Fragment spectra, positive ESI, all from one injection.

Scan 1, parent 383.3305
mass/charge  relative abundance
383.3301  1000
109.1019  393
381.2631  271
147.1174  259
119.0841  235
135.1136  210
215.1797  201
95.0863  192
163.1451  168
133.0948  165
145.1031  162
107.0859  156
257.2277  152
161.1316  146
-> Ion formula C27H43O+; adduct and structure open. Observed at 4.3 min.

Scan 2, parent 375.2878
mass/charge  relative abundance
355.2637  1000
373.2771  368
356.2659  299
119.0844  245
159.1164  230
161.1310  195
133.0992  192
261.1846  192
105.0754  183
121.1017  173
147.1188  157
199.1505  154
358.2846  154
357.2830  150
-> Ion formula C24H39O3+; adduct and structure open. Observed at 3.6 min.

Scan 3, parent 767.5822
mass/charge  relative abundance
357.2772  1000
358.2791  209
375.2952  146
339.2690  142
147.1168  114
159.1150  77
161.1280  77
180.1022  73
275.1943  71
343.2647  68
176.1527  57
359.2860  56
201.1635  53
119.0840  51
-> Ion C48H79O7+, likely [M+H]+ of C48H78O7; structure open. Class: Steroids and steroid derivatives. Observed at 3.9 min.
Assigned peaks: 357.2772: C24H37O2+ | 201.1635: C15H21+ | 147.1168: C11H15+ | 119.0840: C9H11+

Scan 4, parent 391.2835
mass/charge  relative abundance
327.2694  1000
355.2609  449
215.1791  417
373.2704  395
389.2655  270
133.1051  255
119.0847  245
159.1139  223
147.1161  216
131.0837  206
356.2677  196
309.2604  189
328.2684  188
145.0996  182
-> Ion formula C24H39O4+; adduct and structure open. Observed at 3.6 min.

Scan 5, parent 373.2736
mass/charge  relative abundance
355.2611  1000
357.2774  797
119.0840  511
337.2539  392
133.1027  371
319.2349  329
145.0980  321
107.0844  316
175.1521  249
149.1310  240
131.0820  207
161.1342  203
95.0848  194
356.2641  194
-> Ion formula C24H37O3+; adduct and structure open. Possibly formed in the source. Much of the strong signal is not assigned to this ion. Observed at 4.2 min.

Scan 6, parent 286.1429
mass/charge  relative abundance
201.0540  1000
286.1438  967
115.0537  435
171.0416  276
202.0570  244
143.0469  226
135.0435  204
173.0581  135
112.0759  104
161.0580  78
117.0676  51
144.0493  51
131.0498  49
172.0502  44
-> Tentatively Piperine, O=C(C=CC=Cc1ccc2c(c1)OCO2)N1CCCCC1 (C17H19NO3, [M+H]+). Class: Benzodioxoles. This scan alone may not settle the call. Observed at 3.8 min.
Ranked candidates for C17H19NO3 [M+H]+: Piperine, O=C(C=CC=Cc1ccc2c(c1)OCO2)N1CCCCC1, p=0.54 | CC1CCCN1C(=O)C=CC=Cc1ccc2c(c1)OCO2, p=0.03 | none of these, p=0.43
Assigned peaks: 286.1438: precursor | 201.0540: C12H9O3+ (C5H11N lost) | 173.0581: C11H9O2+ (C6H11NO lost) | 161.0580: C10H9O2+ (C7H11NO lost) | 135.0435: C8H7O2+ (C9H13NO lost) | 115.0537: C9H7+ (C8H13NO3 lost) | 112.0759: C6H10NO+ (C11H10O2 lost)

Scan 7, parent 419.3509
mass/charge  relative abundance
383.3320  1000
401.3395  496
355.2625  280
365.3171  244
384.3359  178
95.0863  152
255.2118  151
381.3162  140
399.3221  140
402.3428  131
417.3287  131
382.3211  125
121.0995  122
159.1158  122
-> Ion formula C27H47O3+; adduct and structure open. Observed at 4.1 min.

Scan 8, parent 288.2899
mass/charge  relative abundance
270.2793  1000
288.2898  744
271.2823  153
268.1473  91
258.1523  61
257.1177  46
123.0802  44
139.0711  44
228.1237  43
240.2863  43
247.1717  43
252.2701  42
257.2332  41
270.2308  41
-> Ion C17H38NO2+, likely [M+H]+ of C17H37NO2; structure open. Observed at 4.1 min.
Assigned peaks: 288.2898: precursor | 270.2793: C17H36NO+ (H2O lost)

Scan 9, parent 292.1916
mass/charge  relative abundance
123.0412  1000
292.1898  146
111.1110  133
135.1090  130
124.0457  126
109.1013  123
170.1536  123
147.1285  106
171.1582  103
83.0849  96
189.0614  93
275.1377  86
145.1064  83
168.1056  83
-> Best ion formula, uncertain: C17H26NO3+. This scan alone may not settle the call. Much of the strong signal is not assigned to this ion. Observed at 3.6 min.

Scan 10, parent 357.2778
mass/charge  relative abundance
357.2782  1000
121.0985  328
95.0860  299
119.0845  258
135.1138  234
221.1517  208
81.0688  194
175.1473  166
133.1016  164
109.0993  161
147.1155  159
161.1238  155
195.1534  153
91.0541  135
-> Ion formula C24H37O2+; adduct and structure open. Observed at 3.6 min.

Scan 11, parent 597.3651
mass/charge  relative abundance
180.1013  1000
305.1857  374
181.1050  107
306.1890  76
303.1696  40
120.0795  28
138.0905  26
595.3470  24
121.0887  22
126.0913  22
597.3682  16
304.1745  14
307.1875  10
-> Likely Stercobilinogen, CCC1C(=O)NC(Cc2[nH]c(Cc3[nH]c(CC4NC(=O)C(C)C4CC)c(C)c3CCC(=O)O)c(CCC(=O)O)c2C)C1C (C33H48N4O6, [M+H]+). Class: Tetrapyrroles and derivatives. Observed at 3.6 min.
Ranked candidates for C33H48N4O6 [M+H]+: Stercobilinogen, CCC1C(=O)NC(Cc2[nH]c(Cc3[nH]c(CC4NC(=O)C(C)C4CC)c(C)c3CCC(=O)O)c(CCC(=O)O)c2C)C1C, p=0.72 | none of these, p=0.28
Assigned peaks: 597.3682: precursor | 305.1857: C17H25N2O3+ | 303.1696: C17H23N2O3+ | 180.1013: C10H14NO2+

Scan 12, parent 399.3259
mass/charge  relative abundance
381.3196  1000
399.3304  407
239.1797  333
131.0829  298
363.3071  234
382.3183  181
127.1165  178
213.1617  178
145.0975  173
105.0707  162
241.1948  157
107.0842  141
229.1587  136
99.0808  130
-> Ion formula C27H43O2+; adduct and structure open. Observed at 3.6 min.

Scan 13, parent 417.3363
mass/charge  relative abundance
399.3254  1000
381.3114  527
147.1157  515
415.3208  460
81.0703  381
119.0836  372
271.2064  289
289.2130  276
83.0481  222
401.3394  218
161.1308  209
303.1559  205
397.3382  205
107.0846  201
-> Ion formula C27H45O3+; adduct and structure open. Observed at 3.9 min.

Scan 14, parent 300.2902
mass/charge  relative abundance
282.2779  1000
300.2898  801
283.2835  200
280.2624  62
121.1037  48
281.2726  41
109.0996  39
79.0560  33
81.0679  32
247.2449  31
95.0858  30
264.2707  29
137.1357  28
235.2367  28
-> Ion formula C18H38NO2+; adduct and structure open. This scan alone may not settle the call. Observed at 4.2 min.
Assigned peaks: 300.2898: precursor | 282.2779: C18H36NO+ (H2O lost)

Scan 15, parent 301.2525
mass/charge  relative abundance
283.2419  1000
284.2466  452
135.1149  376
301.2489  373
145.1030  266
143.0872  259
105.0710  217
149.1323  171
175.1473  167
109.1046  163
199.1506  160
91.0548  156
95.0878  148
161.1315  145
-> Ion formula C21H33O+; adduct and structure open. Much of the strong signal is not assigned to this ion. Observed at 3.8 min.

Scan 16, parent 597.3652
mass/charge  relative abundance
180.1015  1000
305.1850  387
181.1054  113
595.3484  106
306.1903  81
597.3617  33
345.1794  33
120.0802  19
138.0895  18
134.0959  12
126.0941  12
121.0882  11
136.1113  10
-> Likely Stercobilinogen, CCC1C(=O)NC(Cc2[nH]c(Cc3[nH]c(CC4NC(=O)C(C)C4CC)c(C)c3CCC(=O)O)c(CCC(=O)O)c2C)C1C (C33H48N4O6, [M+H]+). Class: Tetrapyrroles and derivatives. Observed at 3.7 min.
Ranked candidates for C33H48N4O6 [M+H]+: Stercobilinogen, CCC1C(=O)NC(Cc2[nH]c(Cc3[nH]c(CC4NC(=O)C(C)C4CC)c(C)c3CCC(=O)O)c(CCC(=O)O)c2C)C1C, p=0.72 | none of these, p=0.28
Assigned peaks: 597.3617: precursor | 305.1850: C17H25N2O3+ | 180.1015: C10H14NO2+

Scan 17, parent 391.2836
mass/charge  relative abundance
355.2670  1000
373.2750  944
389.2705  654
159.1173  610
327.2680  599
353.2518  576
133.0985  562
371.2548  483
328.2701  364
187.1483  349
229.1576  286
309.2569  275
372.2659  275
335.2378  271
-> Ion formula C24H39O4+; adduct and structure open. Observed at 3.7 min.

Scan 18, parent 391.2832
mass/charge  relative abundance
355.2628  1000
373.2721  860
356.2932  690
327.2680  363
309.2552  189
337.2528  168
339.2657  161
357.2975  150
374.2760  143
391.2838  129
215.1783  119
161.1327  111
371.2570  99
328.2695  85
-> [M+H]+ of C24H38O4; probably 12-Ketolithocholic acid, CC(CCC(=O)O)C1CCC2C3CCC4CC(O)CCC4(C)C3CC(=O)C12C or a near isomer. Class: Steroids and steroid derivatives. Observed at 3.7 min.
Ranked candidates for C24H38O4 [M+H]+: 12-Ketolithocholic acid, CC(CCC(=O)O)C1CCC2C3CCC4CC(O)CCC4(C)C3CC(=O)C12C, p=0.12 | 3beta-Hydroxy-11-oxo-5beta-cholan-24-oic Acid, CC(CCC(=O)O)C1CCC2C3CCC4CC(O)CCC4(C)C3C(=O)CC12C, p=0.08 | CC(CCC(=O)O)C1CCC2C3CCC4CCCCC4(C)C3C(=O)C(O)C12C, p=0.07 | 7beta-Hydroxy-12-oxo-5beta-cholan-24-oic Acid, CC(CCC(=O)O)C1CCC2C3C(O)CC4CCCCC4(C)C3CC(=O)C12C, p=0.05 | none of these, p=0.68
Assigned peaks: 391.2838: precursor | 373.2721: C24H37O3+ (H2O lost) | 355.2628: C24H35O2+ (2 H2O lost) | 337.2528: C24H33O+ (3 H2O lost) | 327.2680: C23H35O+ (CH2O2 + H2O lost) | 309.2552: C23H33+ (CH6O4 lost) | 215.1783: C16H23+ (C8H16O4 lost) | 161.1327: C12H17+

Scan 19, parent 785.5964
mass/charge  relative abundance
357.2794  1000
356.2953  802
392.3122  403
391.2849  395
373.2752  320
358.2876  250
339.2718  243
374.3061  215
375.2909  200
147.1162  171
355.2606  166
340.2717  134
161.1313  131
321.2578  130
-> Best ion formula, uncertain: C48H81O8+. This scan alone may not settle the call. Observed at 3.7 min.
Ranked candidates for C24H40O4 [2M+H]+: Deoxycholic acid, CC(CCC(=O)O)C1CCC2C3CCC4CC(O)CCC4(C)C3CC(O)C12C, p=0.30 | ChenoDeoxyCholic acid, CC(CCC(=O)O)C1CCC2C3C(O)CC4CC(O)CCC4(C)C3CCC12C, p=0.09 | Hyodeoxycholic acid, CC(CCC(=O)O)C1CCC2C3CC(O)C4CC(O)CCC4(C)C3CCC12C, p=0.04 | CC(CCC(=O)O)C1CCC2C3CCC4CC(O)CCC4(C)C3C(O)CC12C, p=0.03 | none of these, p=0.54
Assigned peaks: 391.2849: C24H39O4+ | 357.2794: C24H37O2+ | 355.2606: C24H35O2+ | 321.2578: C24H33+ | 161.1313: C12H17+ | 147.1162: C11H15+

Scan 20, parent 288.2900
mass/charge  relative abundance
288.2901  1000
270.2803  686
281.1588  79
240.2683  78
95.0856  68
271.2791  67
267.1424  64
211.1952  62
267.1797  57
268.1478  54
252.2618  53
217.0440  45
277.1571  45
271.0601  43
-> Best ion formula, uncertain: C17H38NO2+. Observed at 4.2 min.

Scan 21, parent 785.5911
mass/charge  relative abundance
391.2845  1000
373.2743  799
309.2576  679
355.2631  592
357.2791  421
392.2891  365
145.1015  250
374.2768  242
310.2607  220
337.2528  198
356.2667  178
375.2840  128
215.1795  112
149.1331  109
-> Best ion formula, uncertain: C48H81O8+. Observed at 3.9 min.
Assigned peaks: 391.2845: C24H39O4+ | 373.2743: C24H37O3+ | 357.2791: C24H37O2+ | 355.2631: C24H35O2+ | 337.2528: C24H33O+ | 309.2576: C23H33+ | 215.1795: C16H23+ | 145.1015: C11H13+

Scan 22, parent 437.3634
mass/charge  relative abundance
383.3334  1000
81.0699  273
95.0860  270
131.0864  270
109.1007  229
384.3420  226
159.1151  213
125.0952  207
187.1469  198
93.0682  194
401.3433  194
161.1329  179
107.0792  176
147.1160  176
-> Best ion formula, uncertain: C27H49O4+. Observed at 4.1 min.

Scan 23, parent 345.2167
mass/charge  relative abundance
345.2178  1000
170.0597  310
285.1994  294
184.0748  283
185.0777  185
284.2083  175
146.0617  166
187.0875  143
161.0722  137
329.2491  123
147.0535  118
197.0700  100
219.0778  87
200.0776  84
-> No confident formula. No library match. Observed at 3.6 min.

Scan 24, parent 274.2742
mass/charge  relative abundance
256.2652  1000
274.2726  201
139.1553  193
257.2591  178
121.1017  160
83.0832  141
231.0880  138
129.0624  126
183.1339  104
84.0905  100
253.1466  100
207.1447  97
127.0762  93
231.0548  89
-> Best ion formula, uncertain: C16H36NO2+. Observed at 3.9 min.

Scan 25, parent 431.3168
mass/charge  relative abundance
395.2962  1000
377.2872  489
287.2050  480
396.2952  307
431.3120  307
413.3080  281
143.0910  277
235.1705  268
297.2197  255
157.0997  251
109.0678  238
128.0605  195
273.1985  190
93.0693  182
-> Ion formula C27H43O4+; adduct and structure open. This scan alone may not settle the call. Much of the strong signal is not assigned to this ion. Observed at 4.0 min.

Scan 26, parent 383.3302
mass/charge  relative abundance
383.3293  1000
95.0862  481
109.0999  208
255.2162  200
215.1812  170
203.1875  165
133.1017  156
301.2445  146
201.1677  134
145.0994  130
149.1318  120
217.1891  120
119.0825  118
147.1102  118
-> Ion formula C27H43O+; adduct and structure open. Observed at 4.3 min.

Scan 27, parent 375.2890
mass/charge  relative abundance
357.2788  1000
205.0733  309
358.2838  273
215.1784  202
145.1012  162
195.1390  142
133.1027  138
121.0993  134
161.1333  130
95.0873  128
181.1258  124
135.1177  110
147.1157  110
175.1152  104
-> Ion formula C24H39O3+; adduct and structure open. Observed at 3.9 min.

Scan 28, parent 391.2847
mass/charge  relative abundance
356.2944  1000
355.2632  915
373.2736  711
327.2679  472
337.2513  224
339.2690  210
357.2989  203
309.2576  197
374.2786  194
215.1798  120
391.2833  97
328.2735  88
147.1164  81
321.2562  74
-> Ion formula C24H39O4+; adduct and structure open. Class: Steroids and steroid derivatives. Observed at 3.7 min.
Assigned peaks: 391.2833: precursor | 373.2736: C24H37O3+ (H2O lost) | 355.2632: C24H35O2+ (2 H2O lost) | 337.2513: C24H33O+ (3 H2O lost) | 327.2679: C23H35O+ (CH2O2 + H2O lost) | 309.2576: C23H33+ (CH6O4 lost) | 215.1798: C16H23+ (C8H16O4 lost) | 147.1164: C11H15+

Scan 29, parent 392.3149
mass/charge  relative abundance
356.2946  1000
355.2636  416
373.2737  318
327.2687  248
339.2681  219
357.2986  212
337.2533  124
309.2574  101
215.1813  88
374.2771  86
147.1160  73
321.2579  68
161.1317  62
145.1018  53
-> [M+H]+ of C24H41NO3; a weak lead is CC(CCC(N)=O)C1CCC2C3CCC4CC(O)CCC4(C)C3CC(O)C12C or something close to it. Class: Steroids and steroid derivatives. Observed at 3.7 min.
Ranked candidates for C24H41NO3 [M+H]+: CC(CCC(N)=O)C1CCC2C3CCC4CC(O)CCC4(C)C3CC(O)C12C, p=0.23 | CC(CCC(N)=O)C1CCC2C3C(O)CC4CC(O)CCC4(C)C3CCC12C, p=0.08 | none of these, p=0.69
Assigned peaks: 356.2946: C24H38NO+ (2 H2O lost) | 339.2681: C24H35O+ (2 H2O + NH3 lost) | 327.2687: C23H35O+ (CH7NO2 lost) | 321.2579: C24H33+ (H9NO3 lost) | 309.2574: C23H33+ (CH9NO3 lost) | 161.1317: C12H17+ | 147.1160: C11H15+

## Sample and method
Source: Homo sapiens
Mass spectrometer: maXis
Run details: clinical group: healthy; extract: methanol-water (1:1); material: feces; method: reverse phase C18, ESI positive, maXis II
Data set: twin study
